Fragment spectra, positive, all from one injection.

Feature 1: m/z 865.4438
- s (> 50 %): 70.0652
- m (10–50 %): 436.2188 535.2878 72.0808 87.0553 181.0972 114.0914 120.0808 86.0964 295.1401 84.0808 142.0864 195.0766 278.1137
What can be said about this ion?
Low-mass fragments fit 142.0864 C7H12NO2+, 120.0808 C8H10N+, 114.0914 C6H12NO+, 87.0553 C3H7N2O+, 86.0964 C5H12N+, 84.0808 C5H10N+, 72.0808 C4H10N+, 70.0652 C4H8N+. Possible markers: 120.0808 (phenylalanine immonium), 86.0964 (leucine or isoleucine immonium), 70.0652 (proline immonium). Retention 156 s.

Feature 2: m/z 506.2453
- s (> 50 %): 72.0809 [C4H10N+]
- m (10–50 %): 302.1340 [C12H20N3O6+] 70.0653 [C4H8N+]
- w (≤ 10 %): 84.0809 [C5H10N+] 86.0966 [C5H12N+] 84.0444 [C4H6NO+] 60.0446 [C2H6NO+] 203.0670 [C7H11N2O5+] 157.0614 [C6H9N2O3+] 131.0818 [C5H11N2O2+] 55.0546 [C4H7+] 373.2103 129.1023 [C6H13N2O+] 115.0502 [C4H7N2O2+]
What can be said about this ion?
C20H36N5O10+; most likely C20H35N5O10 as [M+H]+. No structure assigned. Retention 90 s.
Possible structures for C20H35N5O10 [M+H]+ (probability): CC(C)C(NC(=O)C(CO)NC(=O)C(N)CC(=O)O)C(=O)NC(C(=O)NC(CO)C(=O)O)C(C)C (in silico) (13%); none of these (87%)

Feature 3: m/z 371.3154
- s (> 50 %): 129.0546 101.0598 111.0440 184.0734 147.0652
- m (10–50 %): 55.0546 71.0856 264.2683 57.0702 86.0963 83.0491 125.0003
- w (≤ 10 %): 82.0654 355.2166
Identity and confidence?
Low-mass fragments fit 147.0652 C6H11O4+, 129.0546 C6H9O3+, 111.0440 C6H7O2+, 101.0598 C5H9O2+, 86.0963 C5H12N+, 83.0491 C5H7O+, 82.0654 C5H8N+, 71.0856 C5H11+, 57.0702 C4H9+, 55.0546 C4H7+. Retention 335 s.

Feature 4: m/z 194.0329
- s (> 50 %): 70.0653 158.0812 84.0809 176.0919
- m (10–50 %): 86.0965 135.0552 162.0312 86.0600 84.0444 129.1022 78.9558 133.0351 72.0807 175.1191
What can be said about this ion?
Tentatively histidine, NC(Cc1c[nH]cn1)C(=O)O (C6H9N3O2, [M+K]+). Retention 17 s.

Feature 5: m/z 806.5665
- s (> 50 %): 86.0965 [C5H12N+] 184.0735 146.9818 [C2H5NaO4P+]
- m (10–50 %): 623.4995 124.9999 67.0544 [C5H7+] 81.0699 [C6H9+] 71.0730 95.0856 [C7H11+] 747.4916 [C41H73NaO8P+] 93.0699 [C7H9+] 79.0543 [C6H7+] 57.0702 [C4H9+]
- w (≤ 10 %): 806.5654 [precursor]
Which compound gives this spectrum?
Ion formula probably C44H82NNaO8P+. Class: Glycerophospholipids. Retention 194 s.

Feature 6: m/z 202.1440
- s (> 50 %): 184.1333 [C10H18NO2+]
- m (10–50 %): 121.1012 [C9H13+] 139.1118 [C9H15O+] 69.0700 [C5H9+] 93.0699 [C7H9+] 138.1278 [C9H16N+] 97.1012 [C7H13+] 166.1226 [C10H16NO+] 156.1384 [C9H18NO+] 81.0699 [C6H9+]
- w (≤ 10 %): 55.0546 [C4H7+] 79.0543 [C6H7+] 95.0856 [C7H11+] 149.0961 [C10H13O+]
Annotation?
Tentatively 10-amino-10-oxodecanoic acid, NC(=O)CCCCCCCCC(=O)O (C10H19NO3, [M+H]+). Class: Fatty Acyls. Retention 146 s.
Possible structures for C10H19NO3 [M+H]+ (probability): 10-amino-10-oxodecanoic acid, NC(=O)CCCCCCCCC(=O)O (60%); 8-amino-3,6-dimethyl-8-oxooctanoic acid, CC(CCC(C)CC(=O)O)CC(N)=O (8%); none of these (32%)

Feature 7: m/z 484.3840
- s (> 50 %): 89.0598 [C4H9O2+] 133.0861 [C6H13O3+]
- m (10–50 %): 57.0702 [C4H9+] 467.3578 [C24H51O8+] 71.0857 [C5H11+] 85.1012 [C6H13+] 177.1123 [C8H17O4+] 327.2016 [C14H31O8+] 229.2166 [C14H29O2+]
- w (≤ 10 %): 59.0495 [C3H7O+] 273.2426 104.1070 73.0648 [C4H9O+] 117.0911 [C6H13O2+]
What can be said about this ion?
[M+NH4]+ of C24H50O8; a weak lead is CCCCCCCCCCOCCOCCOCCOCCOCCOCCOCCO or something close to it. Retention 178 s.
Possible structures for C24H50O8 [M+NH4]+ (probability): CCCCCCCCCCOCCOCCOCCOCCOCCOCCOCCO (66%); none of these (34%)

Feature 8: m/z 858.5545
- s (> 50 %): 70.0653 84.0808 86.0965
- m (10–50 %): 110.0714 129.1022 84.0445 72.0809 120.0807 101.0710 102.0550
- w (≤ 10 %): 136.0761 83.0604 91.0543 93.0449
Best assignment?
Low-mass fragments fit 136.0761 C8H10NO+, 129.1022 C6H13N2O+, 120.0807 C8H10N+, 110.0714 C5H8N3+, 102.0550 C4H8NO2+, 101.0710 C4H9N2O+, 91.0543 C7H7+, 86.0965 C5H12N+, 84.0808 C5H10N+, 84.0445 C4H6NO+, 83.0604 C4H7N2+, 72.0809 C4H10N+, 70.0653 C4H8N+. Possible markers: 120.0807 (phenylalanine immonium), 110.0714 (histidine immonium), 86.0965 (leucine or isoleucine immonium). Retention 359 s.

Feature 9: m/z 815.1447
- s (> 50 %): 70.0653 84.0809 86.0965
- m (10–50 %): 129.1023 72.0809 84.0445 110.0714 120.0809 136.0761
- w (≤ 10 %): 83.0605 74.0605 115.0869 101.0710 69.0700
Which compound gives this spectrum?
Low-mass fragments fit 136.0761 C8H10NO+, 129.1023 C6H13N2O+, 120.0809 C8H10N+, 110.0714 C5H8N3+, 86.0965 C5H12N+, 84.0809 C5H10N+, 84.0445 C4H6NO+, 83.0605 C4H7N2+, 74.0605 C3H8NO+, 72.0809 C4H10N+, 70.0653 C4H8N+. Possible markers: 120.0809 (phenylalanine immonium), 110.0714 (histidine immonium), 84.0809 (lysine or pipecolate immonium). Retention 363 s.

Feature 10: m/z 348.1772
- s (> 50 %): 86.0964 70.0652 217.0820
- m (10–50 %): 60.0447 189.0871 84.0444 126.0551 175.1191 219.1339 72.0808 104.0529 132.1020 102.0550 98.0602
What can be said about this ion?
Losses from the precursor: C5H7NO3 to 219.1339. Low-mass fragments fit 132.1020 C6H14NO2+, 126.0551 C6H8NO2+, 102.0550 C4H8NO2+, 98.0602 C5H8NO+, 86.0964 C5H12N+, 84.0444 C4H6NO+, 72.0808 C4H10N+, 70.0652 C4H8N+, 60.0447 C2H6NO+. Possible markers: 86.0964 (leucine or isoleucine immonium), 84.0444 (glutamate or glutamine fragment), 70.0652 (proline immonium). Retention 70 s.

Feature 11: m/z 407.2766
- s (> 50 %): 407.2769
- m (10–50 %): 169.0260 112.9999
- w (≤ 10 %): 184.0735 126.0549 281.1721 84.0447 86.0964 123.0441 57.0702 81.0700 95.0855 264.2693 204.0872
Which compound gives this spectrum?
Low-mass fragments fit 126.0549 C6H8NO2+, 123.0441 C7H7O2+, 95.0855 C7H11+, 86.0964 C5H12N+, 84.0447 C4H6NO+, 81.0700 C6H9+, 57.0702 C4H9+. Possible markers: 84.0447 (glutamate or glutamine fragment). Retention 193 s.

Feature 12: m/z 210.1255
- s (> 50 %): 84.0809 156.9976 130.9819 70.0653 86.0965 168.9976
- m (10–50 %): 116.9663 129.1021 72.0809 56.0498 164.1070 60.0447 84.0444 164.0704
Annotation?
Low-mass fragments fit 164.1070 C10H14NO+, 129.1021 C6H13N2O+, 86.0965 C5H12N+, 84.0809 C5H10N+, 84.0444 C4H6NO+, 72.0809 C4H10N+, 70.0653 C4H8N+, 60.0447 C2H6NO+, 56.0498 C3H6N+. Possible markers: 86.0965 (leucine or isoleucine immonium), 84.0809 (lysine or pipecolate immonium), 84.0444 (glutamate or glutamine fragment). Retention 43 s.

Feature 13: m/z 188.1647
- s (> 50 %): 146.0601 69.0700 [C5H9+] 135.1169 [C10H15+] 118.0652 153.1274 [C10H17O+]
- m (10–50 %): 107.0856 [C8H11+] 55.0546 [C4H7+] 93.0699 [C7H9+] 83.0855 [C6H11+] 97.0649 [C6H9O+] 170.1176 142.1592 144.0808 81.0700 [C6H9+]
Annotation?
The ion is C10H22NO2+. Retention 147 s.

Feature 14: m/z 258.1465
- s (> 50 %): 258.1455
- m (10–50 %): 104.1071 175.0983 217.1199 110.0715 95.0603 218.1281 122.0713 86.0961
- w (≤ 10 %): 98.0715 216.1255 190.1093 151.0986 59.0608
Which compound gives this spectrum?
Low-mass fragments fit 122.0713 C6H8N3+, 110.0715 C5H8N3+, 104.1071 C5H14NO+, 98.0715 C4H8N3+, 95.0603 C5H7N2+, 86.0961 C5H12N+, 59.0608 C2H7N2+. Possible markers: 110.0715 (histidine immonium), 104.1071 (choline), 86.0961 (leucine or isoleucine immonium). Retention 312 s.

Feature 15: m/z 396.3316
- s (> 50 %): 89.0597 [C4H9O2+] 379.3054 [C20H43O6+]
- m (10–50 %): 133.0860 [C6H13O3+] 57.0703 [C4H9+] 239.1491 [C10H23O6+] 71.0856 [C5H11+] 85.1012 [C6H13+]
- w (≤ 10 %): 177.1121 [C8H17O4+] 229.2166 355.1781 83.0855 [C6H11+] 81.0700 [C6H9+] 73.0647 [C4H9O+] 70.0651
What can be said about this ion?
[M+NH4]+ of C20H42O6; a weak lead is 2-[2-[2-[2-(2-decoxyethoxy)ethoxy]ethoxy]ethoxy]ethanol, CCCCCCCCCCOCCOCCOCCOCCOCCO or something close to it. Retention 180 s.
Possible structures for C20H42O6 [M+NH4]+ (probability): 2-[2-[2-[2-(2-decoxyethoxy)ethoxy]ethoxy]ethoxy]ethanol, CCCCCCCCCCOCCOCCOCCOCCOCCO (51%); CCCCC(C)CCCCOCCOCCOCCOCCOCCO (6%); CCCCCCC(C)CCOCCOCCOCCOCCOCCO (5%); CC(C)CCCCCCCOCCOCCOCCOCCOCCO (4%); CCCCCC(C)CCCOCCOCCOCCOCCOCCO (4%); none of these (30%)

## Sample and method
Source: Mus musculus
Instrument: Q Exactive
Preparation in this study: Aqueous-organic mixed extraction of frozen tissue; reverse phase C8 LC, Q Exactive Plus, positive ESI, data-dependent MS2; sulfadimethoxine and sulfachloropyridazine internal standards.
This injection: treatment: uninfected control; setting: 7.5 cm from anus; time: 12 days post infection; method: reverse phase C8, positive ESI, Q Exactive Plus, ddMS2; material: large intestine tissue; health: healthy
Study: Mice GIMap Large-Intestine Positive
